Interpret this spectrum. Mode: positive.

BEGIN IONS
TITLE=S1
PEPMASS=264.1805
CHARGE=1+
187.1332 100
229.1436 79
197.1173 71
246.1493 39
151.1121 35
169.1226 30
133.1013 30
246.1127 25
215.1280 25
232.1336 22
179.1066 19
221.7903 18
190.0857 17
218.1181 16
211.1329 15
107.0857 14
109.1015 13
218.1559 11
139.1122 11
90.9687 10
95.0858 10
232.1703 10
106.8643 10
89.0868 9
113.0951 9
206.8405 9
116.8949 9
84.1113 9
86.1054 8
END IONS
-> Ion C12H26NO5+, likely [M+NH4]+ of C12H22O5; structure open. RT 14.9 min.
Peak assignments: 95.0858 C7H11+; 107.0857 C8H11+; 109.1015 C8H13+; 133.1013 C10H13+; 139.1122 C9H15O+; 151.1121 C10H15O+; 169.1226 C10H17O2+ (loss of C2H9NO3); 179.1066 C11H15O2+ (loss of CH11NO3); 187.1332 C10H19O3+ (loss of C2H7NO2); 197.1173 C11H17O3+ (loss of CH9NO2); 211.1329 C12H19O3+ (loss of 2 H2O + NH3); 215.1280 C11H19O4+ (loss of CH7NO); 229.1436 C12H21O4+ (loss of H2O + NH3)

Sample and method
Listed for the study as a whole: Synechococcus, environmental samples
Acquired on: Q Exactive HF
Preparation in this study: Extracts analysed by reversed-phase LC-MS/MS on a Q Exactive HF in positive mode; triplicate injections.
Material: algae extract
Method: positive mode LC-MS/MS, Q Exactive HF
Study: DOM Interlab-LCMS 2021 - Lab24
Repository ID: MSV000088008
